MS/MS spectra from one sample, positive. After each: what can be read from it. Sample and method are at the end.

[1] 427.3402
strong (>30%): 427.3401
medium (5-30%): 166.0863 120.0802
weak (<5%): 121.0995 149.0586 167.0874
By mass alone: 166.0863 C9H12NO2+, 120.0802 C8H10N+. Commonly read as 120.0802 (phenylalanine immonium), though other structures fit. No confident formula. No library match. RT = 464 s

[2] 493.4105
strong (>30%): 283.2629 89.0594 493.4110 [precursor] 133.0858 177.1118 283.1763
medium (5-30%): 299.2947 [C19H39O2+] 284.2671 477.3766 [C26H53O7+] 85.1011 [C6H13+] 211.2400 284.1765 239.1483 [C10H23O6+] 195.1240 221.1378 343.3214 [C21H43O3+]
weak (<5%): 449.3810 [C25H53O6+] 178.1140 127.1479 [C9H19+] 300.3004 134.0907 478.3788
Ion C27H57O7+, likely [M+H]+ of C27H56O7; structure open. Likely class: Organooxygen compounds. (p = 0.93). RT = 460 s.
Chance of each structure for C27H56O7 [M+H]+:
CCCCCCCCCCCCCCCOCCOCCOCCOCCOCCOCCO: 0.45
other: 0.55

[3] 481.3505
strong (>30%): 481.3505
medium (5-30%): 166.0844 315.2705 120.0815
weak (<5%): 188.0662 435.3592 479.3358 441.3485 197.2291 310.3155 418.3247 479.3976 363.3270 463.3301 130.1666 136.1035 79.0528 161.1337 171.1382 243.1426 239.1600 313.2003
By mass alone: 171.1382 C10H19O2+. No confident formula. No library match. RT = 467 s

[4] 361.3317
strong (>30%): 151.0965 [C6H15O4+] 89.0606
medium (5-30%): 361.3321 [precursor] 133.0868 85.1023 211.2406 359.3216 107.0650 99.1161 [C7H15+]
weak (<5%): 90.0625 359.3757 134.0958 170.0897 127.1516 108.0734 128.1540 299.2934 136.1124 327.1984 222.1461 159.0081 345.2684
Ion C21H45O4+, likely [M+H]+ of C21H44O4; structure open. A better scan would help confirm this. (p = 0.89). RT = 465 s.
Chance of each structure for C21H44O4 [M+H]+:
2-[2-(2-pentadecoxyethoxy)ethoxy]ethanol, CCCCCCCCCCCCCCCOCCOCCOCCO: 0.35
2-[2-[2-(2-methyltetradecan-3-yloxy)ethoxy]ethoxy]ethanol, CCCCCCCCCCCC(OCCOCCOCCO)C(C)C: 0.03
other: 0.62

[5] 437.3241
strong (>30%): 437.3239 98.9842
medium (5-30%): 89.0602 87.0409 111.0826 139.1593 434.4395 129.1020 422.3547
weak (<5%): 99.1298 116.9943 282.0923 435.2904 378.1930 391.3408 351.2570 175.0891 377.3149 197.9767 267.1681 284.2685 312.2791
Tentative composition C24H46NaO5+. Another ion of the same compound would help confirm this. (p = 0.59). RT = 468 s

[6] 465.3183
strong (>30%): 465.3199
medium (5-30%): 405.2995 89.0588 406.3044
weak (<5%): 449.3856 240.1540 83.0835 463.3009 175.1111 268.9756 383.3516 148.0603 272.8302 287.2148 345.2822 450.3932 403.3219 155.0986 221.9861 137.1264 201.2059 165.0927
Tentative composition C25H46NaO6+. RT = 466 s

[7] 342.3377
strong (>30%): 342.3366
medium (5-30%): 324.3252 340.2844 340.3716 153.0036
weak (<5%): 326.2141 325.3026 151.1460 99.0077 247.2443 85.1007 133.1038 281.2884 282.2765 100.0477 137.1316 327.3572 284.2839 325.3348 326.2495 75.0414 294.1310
Tentative composition C21H44NO2+. RT = 468 s

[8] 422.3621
strong (>30%): 132.1018 [C6H14NO2+] 86.0960 [C5H12N+]
medium (5-30%): 422.3631 [precursor] 376.3548 142.1239 377.3595 133.1044
weak (<5%): 81.0690 [C6H9+] 87.0988 89.0627 151.1461 405.3645 291.2663 273.2603 420.3814 191.1792 123.1166 165.1678 121.0863 270.2057
Ion C26H48NO3+, likely [M+H]+ of C26H47NO3; structure open. Likely class: Carboxylic acids and derivatives. A better scan would help confirm this. (p = 0.76). RT = 470 s

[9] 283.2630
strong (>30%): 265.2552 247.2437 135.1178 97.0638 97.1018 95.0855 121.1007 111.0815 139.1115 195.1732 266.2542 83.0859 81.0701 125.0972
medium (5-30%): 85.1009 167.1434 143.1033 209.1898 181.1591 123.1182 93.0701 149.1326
The ion is C18H35O2+. RT = 466 s

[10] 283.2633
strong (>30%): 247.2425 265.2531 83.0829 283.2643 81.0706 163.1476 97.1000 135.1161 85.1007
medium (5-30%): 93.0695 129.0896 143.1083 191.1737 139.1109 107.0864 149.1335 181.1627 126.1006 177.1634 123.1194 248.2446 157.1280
The ion is C18H35O2+. RT = 471 s

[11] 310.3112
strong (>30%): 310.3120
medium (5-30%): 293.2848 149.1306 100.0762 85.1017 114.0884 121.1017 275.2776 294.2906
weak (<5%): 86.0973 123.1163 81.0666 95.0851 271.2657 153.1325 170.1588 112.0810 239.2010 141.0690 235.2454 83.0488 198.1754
Mass differences fit NH3 to 293.2848. By mass alone: 123.1163 C9H15+, 100.0762 C5H10NO+, 95.0851 C7H11+, 85.1017 C6H13+, 83.0488 C5H7O+. No confident formula. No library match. RT = 472 s

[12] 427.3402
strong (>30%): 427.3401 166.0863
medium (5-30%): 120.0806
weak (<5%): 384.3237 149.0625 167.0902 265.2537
By mass alone: 166.0863 C9H12NO2+, 120.0806 C8H10N+. Commonly read as 120.0806 (phenylalanine immonium), though other structures fit. No confident formula. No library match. RT = 464 s

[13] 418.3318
strong (>30%): 166.0858 [C9H12NO2+] 120.0810 [C8H10N+]
medium (5-30%): 418.3355 [precursor] 150.0582 85.1003 [C6H13+] 416.3170 121.0802 149.0588 [C9H9O2+] 121.0656 [C8H9O+] 167.0891 416.3482 195.1257 81.0698 [C6H9+]
weak (<5%): 253.2469 89.0613 114.0902 [C6H12NO+] 310.2716 104.0540 95.0842 138.0891 150.0313 297.2698
[M+H]+ of C26H43NO3; a weak lead is Phe-C17:0, CCCCCCCCCCCCCCCCC(=O)NC(Cc1ccccc1)C(=O)O or something close to it. This structure is predicted, not taken from a compound database. Likely class: Carboxylic acids and derivatives. (p = 0.76). RT = 471 s.
Chance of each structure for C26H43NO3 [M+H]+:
Phe-C17:0, CCCCCCCCCCCCCCCCC(=O)NC(Cc1ccccc1)C(=O)O (in silico): 0.76
other: 0.24

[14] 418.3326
strong (>30%): 166.0866 [C9H12NO2+] 120.0807 [C8H10N+] 418.3296 [precursor]
medium (5-30%): 167.0904 361.3316 121.0828 89.0592
weak (<5%): 311.2922 99.0817 163.1517 137.0585 132.0533 398.3158 405.3489 235.2474 195.1245 364.1852 95.0901 207.1373 149.0567 400.3181 169.0858
[M+H]+ of C26H43NO3; a weak lead is Phe-C17:0, CCCCCCCCCCCCCCCCC(=O)NC(Cc1ccccc1)C(=O)O or something close to it. This structure is predicted, not taken from a compound database. Likely class: Carboxylic acids and derivatives. (p = 0.77). RT = 465 s.
Chance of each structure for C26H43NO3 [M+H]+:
Phe-C17:0, CCCCCCCCCCCCCCCCC(=O)NC(Cc1ccccc1)C(=O)O (in silico): 0.77
other: 0.23

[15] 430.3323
strong (>30%): 166.0862 [C9H12NO2+] 120.0804 [C8H10N+]
medium (5-30%): 430.3322 [precursor] 167.0898 121.0839
weak (<5%): 428.3432 384.3269 427.3399 265.2537
Tentatively the lipid FA 18:1 amide of phenylalanine (C27H43NO3, [M+H]+). (p = 0.60). RT = 462 s

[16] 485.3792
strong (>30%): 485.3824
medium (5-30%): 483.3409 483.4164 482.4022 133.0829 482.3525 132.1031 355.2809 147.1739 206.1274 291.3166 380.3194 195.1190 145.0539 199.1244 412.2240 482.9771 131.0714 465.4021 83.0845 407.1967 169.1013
By mass alone: 169.1013 C13H13+. No confident formula. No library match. RT = 469 s

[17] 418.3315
strong (>30%): 166.0869 [C9H12NO2+] 120.0801 [C8H10N+] 418.3330 [precursor]
medium (5-30%): 167.0920 121.0836 416.3528
weak (<5%): 97.1010 85.0943 177.0927 92.0846 151.1023 321.6814 310.2944 124.1190 205.1303 315.2242 361.3179 135.0558 139.1542 131.0466 373.3308 195.1225
Tentative composition C26H44NO3+. A better scan would help confirm this. (p = 0.81). RT = 466 s.
Chance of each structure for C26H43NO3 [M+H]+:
N-[(4-hydroxy-3-methoxyphenyl)methyl]octadec-10-enamide, CCCCCCCC=CCCCCCCCCC(=O)NCc1ccc(O)c(OC)c1: 0.10
N-[(4-hydroxy-3-methoxyphenyl)methyl]octadec-11-enamide, CCCCCCC=CCCCCCCCCCC(=O)NCc1ccc(O)c(OC)c1: 0.08
N-[(4-hydroxy-3-methoxyphenyl)methyl]octadec-6-enamide, CCCCCCCCCCCC=CCCCCC(=O)NCc1ccc(O)c(OC)c1: 0.08
other: 0.74

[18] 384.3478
strong (>30%): 132.1015 [C6H14NO2+] 86.0955 [C5H12N+] 384.3477 [precursor]
medium (5-30%): 338.3416 [C22H44NO+] 133.1057 109.1007 [C8H13+]
weak (<5%): 87.0972 366.3433 339.3447 382.3336
Likely N-Stearoyl valine, CCCCCCCCCCCCCCCCCC(=O)NC(C(=O)O)C(C)C or a close isomer (C23H45NO3, [M+H]+). Likely class: Carboxylic acids and derivatives. A better scan would help confirm this. (p = 0.71). RT = 467 s.
Chance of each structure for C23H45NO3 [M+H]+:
N-Stearoyl valine, CCCCCCCCCCCCCCCCCC(=O)NC(C(=O)O)C(C)C: 0.17
other: 0.83

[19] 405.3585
strong (>30%): 195.1234 [C8H19O5+] 405.3586 [precursor] 89.0600 133.0854
medium (5-30%): 177.1124 85.1015 [C6H13+] 151.0951 211.2469 107.0696 [C4H11O3+] 283.2650
weak (<5%): 196.1271 197.1319 127.1476 99.1167 90.0624 284.2668 83.0872 343.3282 141.1637 155.0124 178.1121 255.2648
[M+H]+ of C23H48O5; a weak lead is 2-[2-[2-(2-pentadecoxyethoxy)ethoxy]ethoxy]ethanol, CCCCCCCCCCCCCCCOCCOCCOCCOCCO or something close to it. Likely class: Organooxygen compounds. (p = 0.66). RT = 464 s.
Chance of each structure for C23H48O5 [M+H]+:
2-[2-[2-(2-pentadecoxyethoxy)ethoxy]ethoxy]ethanol, CCCCCCCCCCCCCCCOCCOCCOCCOCCO: 0.66
other: 0.34

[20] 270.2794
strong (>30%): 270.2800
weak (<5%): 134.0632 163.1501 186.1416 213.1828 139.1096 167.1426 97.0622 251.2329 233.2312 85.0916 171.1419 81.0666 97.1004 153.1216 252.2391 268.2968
Tentative composition C17H36NO+. A better scan would help confirm this. RT = 463 s

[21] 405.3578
strong (>30%): 405.3591 [precursor] 89.0594 195.1240 133.0860
medium (5-30%): 177.1097 196.1261 85.1013 [C6H13+] 283.2601 211.2410 [C15H31+] 107.0693 [C4H11O3+] 111.1171 [C8H15+] 151.0934 403.3439 299.2963 133.1519
weak (<5%): 197.1255 347.1673 99.1167 [C7H15+] 156.0894 134.0735 137.1387 141.1660
Tentative composition C23H49O5+. Another ion of the same compound would help confirm this. (p = 0.62). RT = 465 s

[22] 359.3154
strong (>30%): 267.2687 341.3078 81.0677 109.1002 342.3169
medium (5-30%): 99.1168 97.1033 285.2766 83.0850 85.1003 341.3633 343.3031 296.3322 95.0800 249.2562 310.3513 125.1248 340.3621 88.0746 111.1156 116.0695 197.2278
Tentatively the lipid MG 18:0 (C21H42O4, [M+H]+). RT = 472 s

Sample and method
Organism or sample type: Homo sapiens
Instrument: maXis impact HD
Preparation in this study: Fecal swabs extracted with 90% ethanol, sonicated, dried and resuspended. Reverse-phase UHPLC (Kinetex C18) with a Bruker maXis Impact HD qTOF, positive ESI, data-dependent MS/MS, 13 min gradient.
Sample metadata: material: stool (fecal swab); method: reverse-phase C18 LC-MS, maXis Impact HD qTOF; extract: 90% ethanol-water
Project: American Gut Phase 1 - Metabolomics
Tags: human, stool, fecal, metabolome
